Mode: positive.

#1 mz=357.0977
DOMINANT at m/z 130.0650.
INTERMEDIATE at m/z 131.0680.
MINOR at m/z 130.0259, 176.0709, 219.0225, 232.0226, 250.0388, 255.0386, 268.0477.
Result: Small ions: 130.0650 C9H8N+. Often a marker: 130.0650 (indole methylene); isomers are possible. Elutes at 1.8 min.

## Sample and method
Source given for the study: food metagenome
MS platform: maXis
Study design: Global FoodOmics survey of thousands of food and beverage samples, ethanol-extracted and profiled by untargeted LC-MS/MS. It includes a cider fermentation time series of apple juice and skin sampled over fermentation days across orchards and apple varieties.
Run details: extract: ethanol-water; material: food; method: C18 reverse phase, positive ESI, maXis Impact HD
Project: GFOP - Food - Plate1-26;28
